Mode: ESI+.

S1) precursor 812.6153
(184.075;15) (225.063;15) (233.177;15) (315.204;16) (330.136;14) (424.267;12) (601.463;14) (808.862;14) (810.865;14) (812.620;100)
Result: Tentatively the lipid PC 38:3 (C46H86NO8P, [M+H]+). Retention time: 12.7 min.

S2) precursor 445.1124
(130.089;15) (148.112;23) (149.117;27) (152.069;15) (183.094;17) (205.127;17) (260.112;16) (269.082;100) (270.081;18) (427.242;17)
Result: Tentative composition C22H21O10+. This scan alone may not settle the call. Much of the strong signal is not assigned to this ion. Retention time: 4.3 min.

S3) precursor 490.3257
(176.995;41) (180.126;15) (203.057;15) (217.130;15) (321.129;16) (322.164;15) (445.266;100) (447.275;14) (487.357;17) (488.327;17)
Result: Tentative composition C23H50NNaO6P+. This scan alone may not settle the call. Retention time: 7.6 min.

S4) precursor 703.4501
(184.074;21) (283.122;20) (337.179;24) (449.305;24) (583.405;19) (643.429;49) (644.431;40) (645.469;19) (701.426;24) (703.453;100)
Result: Mass differences fit C2H4O2 to 643.429. Retention time: 9.2 min.

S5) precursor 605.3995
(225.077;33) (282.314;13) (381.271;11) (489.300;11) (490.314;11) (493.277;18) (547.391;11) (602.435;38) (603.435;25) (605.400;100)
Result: Unassigned. Retention time: 10.4 min.

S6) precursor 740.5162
(130.099;20) (184.075;18)[C12H10NO+] (255.081;17)[C19H11O+] (334.167;18)[C19H27O3P+•] (362.164;37) (713.510;31)[C40H74O8P+ (HCN lost)] (714.513;19) (737.446;51) (738.447;41) (740.517;100)[C41H75NO8P+ precursor]
Result: Tentative composition C41H75NO8P+. This scan alone may not settle the call. Retention time: 9.7 min.

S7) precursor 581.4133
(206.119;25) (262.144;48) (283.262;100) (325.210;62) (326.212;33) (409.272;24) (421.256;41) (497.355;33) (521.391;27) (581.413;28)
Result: Mass differences fit C2H4O2 to 521.391. Retention time: 8.9 min.

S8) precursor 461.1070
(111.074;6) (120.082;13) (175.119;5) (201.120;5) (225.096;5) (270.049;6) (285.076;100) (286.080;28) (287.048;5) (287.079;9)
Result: Mass differences fit C6H8O6 to 285.076. Low-mass fragments fit 120.082 C8H10N+. Retention time: 3.5 min.

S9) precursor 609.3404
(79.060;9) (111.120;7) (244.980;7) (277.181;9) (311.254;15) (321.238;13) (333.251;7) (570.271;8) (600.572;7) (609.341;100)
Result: Tentative composition C34H50NaO8+. This ion alone may not settle the call. Retention time: 7.9 min.

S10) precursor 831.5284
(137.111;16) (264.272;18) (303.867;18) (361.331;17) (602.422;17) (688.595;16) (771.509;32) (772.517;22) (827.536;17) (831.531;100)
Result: Tentative composition C46H81KO8P+. This ion alone may not settle the call. Retention time: 10.1 min.

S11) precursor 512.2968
(105.039;12) (109.105;13) (184.075;59)[C12H10NO+] (189.092;13) (327.289;100)[C20H39O3+] (340.286;16)[C20H38NO3+] (340.313;14) (369.112;15) (449.247;16) (510.350;14)
Result: Tentative composition C23H47NO9P+. This scan alone may not settle the call. Retention time: 7.0 min.

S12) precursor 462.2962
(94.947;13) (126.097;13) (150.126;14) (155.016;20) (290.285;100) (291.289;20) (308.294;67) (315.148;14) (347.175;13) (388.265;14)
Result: Tentative composition C23H45NO6P+. This scan alone may not settle the call. Retention time: 6.7 min.

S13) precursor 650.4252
(137.064;25) (284.183;24) (344.172;43)[C16H26NO7+] (456.294;65)[C24H42NO7+] (478.277;30)[C26H40NO7+] (568.421;59)[C32H58NO7+ (C4H2O2 lost)] (569.428;38) (590.403;83)[C34H56NO7+ (C2H4O2 lost)] (591.406;32) (650.426;100)[C36H60NO9+ precursor]
Result: Tentative composition C36H60NO9+. Retention time: 9.4 min.

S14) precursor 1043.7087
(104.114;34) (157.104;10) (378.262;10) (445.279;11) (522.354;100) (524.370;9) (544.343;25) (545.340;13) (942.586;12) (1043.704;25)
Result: Tentative composition C52H105N2O14P2+. This ion alone may not settle the call. Much of the strong signal is not assigned to this ion. Retention time: 7.0 min.

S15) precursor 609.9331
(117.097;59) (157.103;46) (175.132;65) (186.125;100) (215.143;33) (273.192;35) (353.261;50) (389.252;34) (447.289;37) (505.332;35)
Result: Unassigned. Retention time: 8.5 min.

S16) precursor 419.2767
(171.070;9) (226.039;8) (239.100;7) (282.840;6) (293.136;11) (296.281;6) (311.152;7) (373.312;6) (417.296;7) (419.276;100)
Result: Tentative composition C25H39O5+. This scan alone may not settle the call. Retention time: 7.6 min.

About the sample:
Sample origin: Mus musculus
Mass spectrometer: maXis
Method: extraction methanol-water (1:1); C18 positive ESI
Extract: methanol-water (1:1)
Genotype: germ free
Health: healthy
Sex: female
Dataset: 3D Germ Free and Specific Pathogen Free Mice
